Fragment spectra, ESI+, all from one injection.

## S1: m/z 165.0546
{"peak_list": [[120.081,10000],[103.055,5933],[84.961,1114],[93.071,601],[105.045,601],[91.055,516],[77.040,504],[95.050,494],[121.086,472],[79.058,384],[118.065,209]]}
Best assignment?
Small ions: 103.055 C8H7+, 91.055 C7H7+. Retention time: 26 s.

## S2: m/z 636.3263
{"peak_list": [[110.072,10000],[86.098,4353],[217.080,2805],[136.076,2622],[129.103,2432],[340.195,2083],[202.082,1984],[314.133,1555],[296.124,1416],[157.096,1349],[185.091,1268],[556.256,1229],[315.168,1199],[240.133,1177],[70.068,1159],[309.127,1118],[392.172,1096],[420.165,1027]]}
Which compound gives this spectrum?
Small ions: 136.076 C8H10NO+, 129.103 C6H13N2O+. Retention time: 255 s.

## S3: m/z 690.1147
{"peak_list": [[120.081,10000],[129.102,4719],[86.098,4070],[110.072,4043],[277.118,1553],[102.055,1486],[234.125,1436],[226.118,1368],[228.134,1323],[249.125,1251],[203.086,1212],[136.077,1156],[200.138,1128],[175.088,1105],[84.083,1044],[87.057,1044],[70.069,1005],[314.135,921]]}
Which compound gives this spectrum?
Small ions: 120.081 C8H10N+, 102.055 C4H8NO2+. Retention time: 286 s.

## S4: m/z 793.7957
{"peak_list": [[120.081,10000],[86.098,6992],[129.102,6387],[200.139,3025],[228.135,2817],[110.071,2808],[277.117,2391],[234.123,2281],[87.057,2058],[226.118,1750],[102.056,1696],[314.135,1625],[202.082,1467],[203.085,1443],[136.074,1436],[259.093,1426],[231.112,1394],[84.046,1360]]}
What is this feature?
Small ions: 120.081 C8H10N+. Retention time: 286 s.

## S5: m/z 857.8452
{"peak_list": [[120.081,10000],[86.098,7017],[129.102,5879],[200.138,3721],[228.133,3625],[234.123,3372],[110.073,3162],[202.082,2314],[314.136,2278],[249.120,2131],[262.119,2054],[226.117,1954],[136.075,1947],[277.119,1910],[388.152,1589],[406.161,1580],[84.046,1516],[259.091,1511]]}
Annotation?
Small ions: 120.081 C8H10N+. Retention time: 287 s.

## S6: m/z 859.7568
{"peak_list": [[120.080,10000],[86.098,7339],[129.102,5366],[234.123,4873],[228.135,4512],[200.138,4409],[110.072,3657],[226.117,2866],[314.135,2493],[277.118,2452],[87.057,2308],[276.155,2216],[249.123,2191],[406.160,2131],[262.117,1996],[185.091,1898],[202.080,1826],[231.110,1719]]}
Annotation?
Small ions: 120.080 C8H10N+. Retention time: 288 s.

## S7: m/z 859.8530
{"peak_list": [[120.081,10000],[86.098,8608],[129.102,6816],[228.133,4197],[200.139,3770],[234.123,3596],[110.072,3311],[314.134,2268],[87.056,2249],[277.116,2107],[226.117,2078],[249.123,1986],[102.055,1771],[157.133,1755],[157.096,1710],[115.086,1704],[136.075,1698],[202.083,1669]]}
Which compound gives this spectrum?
Small ions: 120.081 C8H10N+, 115.086 C5H11N2O+, 102.055 C4H8NO2+. Retention time: 290 s.

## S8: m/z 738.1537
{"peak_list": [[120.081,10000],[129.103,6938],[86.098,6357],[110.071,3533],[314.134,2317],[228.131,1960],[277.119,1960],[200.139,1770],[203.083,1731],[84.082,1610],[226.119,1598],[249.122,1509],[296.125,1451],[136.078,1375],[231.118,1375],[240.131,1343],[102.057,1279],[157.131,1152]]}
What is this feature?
Small ions: 129.103 C6H13N2O+, 120.081 C8H10N+. Retention time: 293 s.

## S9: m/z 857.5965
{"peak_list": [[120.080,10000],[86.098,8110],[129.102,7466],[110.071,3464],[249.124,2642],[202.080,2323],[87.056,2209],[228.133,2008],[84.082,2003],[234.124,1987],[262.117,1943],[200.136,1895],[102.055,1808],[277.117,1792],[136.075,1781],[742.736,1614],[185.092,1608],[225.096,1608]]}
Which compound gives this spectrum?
Small ions: 120.080 C8H10N+, 102.055 C4H8NO2+. Retention time: 294 s.

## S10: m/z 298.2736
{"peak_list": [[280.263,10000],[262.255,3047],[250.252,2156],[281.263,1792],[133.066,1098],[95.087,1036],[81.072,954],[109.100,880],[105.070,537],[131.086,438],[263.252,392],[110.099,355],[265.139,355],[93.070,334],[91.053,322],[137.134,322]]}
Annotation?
A weak lead: SPB 18:2;O2, C18H35NO2, [M+H]+. A better scan would help confirm this. (p = 0.51). Retention time: 340 s.
Annotated peaks: 280.263 = C18H34NO+ (H2O lost) | 250.252 = C17H32N+ (CH4O2 lost) | 131.086 = C10H11+ | 109.100 = C8H13+ | 105.070 = C8H9+

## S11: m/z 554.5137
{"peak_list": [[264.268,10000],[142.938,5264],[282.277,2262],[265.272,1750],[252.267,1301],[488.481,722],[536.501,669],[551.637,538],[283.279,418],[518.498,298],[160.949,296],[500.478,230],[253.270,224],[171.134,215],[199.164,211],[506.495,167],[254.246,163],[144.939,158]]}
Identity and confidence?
A weak lead: Cer 34:1;O3, C34H67NO4, [M+H]+. (p = 0.54). Retention time: 578 s.
Annotated peaks: 536.501 = C34H66NO3+ (H2O lost) | 488.481 = C33H62NO+ (CH6O3 lost) | 282.277 = C18H36NO+ | 264.268 = C18H34N+ | 252.267 = C17H34N+

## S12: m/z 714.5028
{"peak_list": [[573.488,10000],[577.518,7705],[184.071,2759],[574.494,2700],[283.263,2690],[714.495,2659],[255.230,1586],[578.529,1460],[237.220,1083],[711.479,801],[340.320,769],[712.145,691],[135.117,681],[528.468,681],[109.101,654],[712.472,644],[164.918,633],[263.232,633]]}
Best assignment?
Ion formula C39H73NO8P+; adduct and structure open. A better scan would help confirm this. (p = 0.93). Retention time: 594 s.
Annotated peaks: 577.518 = C37H69O4+ | 573.488 = C37H65O4+ | 340.320 = C21H42NO2+ | 283.263 = C18H35O2+ | 237.220 = C16H29O+ | 135.117 = C10H15+ | 109.101 = C8H13+

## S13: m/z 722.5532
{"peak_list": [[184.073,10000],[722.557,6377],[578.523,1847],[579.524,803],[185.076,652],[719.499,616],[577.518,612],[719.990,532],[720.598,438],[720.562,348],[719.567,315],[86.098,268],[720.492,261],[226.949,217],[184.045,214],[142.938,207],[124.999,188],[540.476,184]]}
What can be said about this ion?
Ranked ion formulas (unconfirmed): C40H77NNaO8+ (score 0.10, explains 57%). Retention time: 595 s.

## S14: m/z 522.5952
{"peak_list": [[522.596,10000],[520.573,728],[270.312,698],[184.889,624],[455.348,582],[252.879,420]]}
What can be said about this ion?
Ion formula probably C36H76N+. Retention time: 608 s.

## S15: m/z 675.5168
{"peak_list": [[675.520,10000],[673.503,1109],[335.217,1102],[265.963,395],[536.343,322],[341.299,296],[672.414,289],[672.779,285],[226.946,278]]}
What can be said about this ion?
Ion formula probably C39H72NaO7+. This ion alone may not settle the call. Retention time: 617 s.

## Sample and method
Source: Mus musculus
Mass spectrometer: impact
Preparation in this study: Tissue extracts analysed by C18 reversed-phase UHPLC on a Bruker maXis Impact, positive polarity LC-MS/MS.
Method: C18 RP-UHPLC positive maXis Impact
Treatment: Candida colonization
Material: cervix
Keywords: SEED Grants, Mouse, Metabolomics, Vaginal Microbiome
Repository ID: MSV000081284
